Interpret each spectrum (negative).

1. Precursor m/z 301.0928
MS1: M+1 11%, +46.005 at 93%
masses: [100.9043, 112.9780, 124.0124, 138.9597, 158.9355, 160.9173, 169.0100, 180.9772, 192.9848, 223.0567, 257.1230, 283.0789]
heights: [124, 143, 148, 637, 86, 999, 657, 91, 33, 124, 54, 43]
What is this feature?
Ion formula probably C13H17O8-. A better scan would help confirm this. Much of the strong signal is not assigned to this ion. Elutes at 29.3 min. CE 35.

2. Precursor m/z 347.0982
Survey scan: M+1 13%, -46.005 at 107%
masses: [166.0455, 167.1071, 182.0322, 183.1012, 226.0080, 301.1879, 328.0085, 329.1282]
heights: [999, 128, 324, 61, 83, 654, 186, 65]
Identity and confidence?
Ion formula probably C14H19O10-. This ion alone may not settle the call. Much of the strong signal is not assigned to this ion. Elutes at 29.3 min. CE 35.

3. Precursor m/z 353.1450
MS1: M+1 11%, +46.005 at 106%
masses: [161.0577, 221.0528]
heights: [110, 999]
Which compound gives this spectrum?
Ion formula probably C14H25O10-. A better scan would help confirm this. Elutes at 29.3 min. CE 35.

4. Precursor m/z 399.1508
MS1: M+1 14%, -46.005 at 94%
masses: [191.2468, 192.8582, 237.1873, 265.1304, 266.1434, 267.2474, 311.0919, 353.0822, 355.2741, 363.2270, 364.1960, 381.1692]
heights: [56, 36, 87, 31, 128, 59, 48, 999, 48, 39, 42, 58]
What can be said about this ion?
Ion formula probably C15H27O12-. This ion alone may not settle the call. Much of the strong signal is not assigned to this ion. Elutes at 29.3 min. CE 35.

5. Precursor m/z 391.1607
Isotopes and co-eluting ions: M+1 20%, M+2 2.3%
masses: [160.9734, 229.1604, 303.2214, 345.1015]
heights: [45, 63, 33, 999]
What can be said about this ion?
Ion formula probably C17H27O10-. This ion alone may not settle the call. Much of the strong signal is not assigned to this ion. Elutes at 29.3 min. CE 35.

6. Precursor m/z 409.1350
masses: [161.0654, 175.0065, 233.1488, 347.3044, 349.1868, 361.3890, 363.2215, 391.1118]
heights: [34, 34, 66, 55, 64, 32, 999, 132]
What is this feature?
Ion formula probably C16H25O12-. This ion alone may not settle the call. Much of the strong signal is not assigned to this ion. The spectrum may be mixed. Elutes at 29.4 min. CE 35.

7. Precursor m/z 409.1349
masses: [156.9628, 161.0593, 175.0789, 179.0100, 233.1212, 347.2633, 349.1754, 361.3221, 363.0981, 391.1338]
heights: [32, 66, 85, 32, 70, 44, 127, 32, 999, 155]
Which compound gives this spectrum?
Ion formula probably C16H25O12-. This ion alone may not settle the call. Much of the strong signal is not assigned to this ion. The spectrum may be mixed. Elutes at 29.4 min. CE 35.

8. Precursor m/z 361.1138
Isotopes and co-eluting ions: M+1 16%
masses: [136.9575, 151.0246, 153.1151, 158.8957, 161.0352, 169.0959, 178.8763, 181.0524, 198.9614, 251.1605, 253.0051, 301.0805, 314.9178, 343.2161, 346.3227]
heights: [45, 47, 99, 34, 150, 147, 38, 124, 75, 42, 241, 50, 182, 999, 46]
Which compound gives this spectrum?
Ion formula probably C15H21O10-. This ion alone may not settle the call. Much of the strong signal is not assigned to this ion. Elutes at 29.4 min. CE 35.

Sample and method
Listed for the study as a whole: Petroselinum crispum, blank sample
MS platform: LTQ-FT (Thermo Fisher Scientific)
This injection: tissue: shoot; cultivar: Paramount; treatment: greenhouse grown
Study: LC-MS analysis of parsley
Accession: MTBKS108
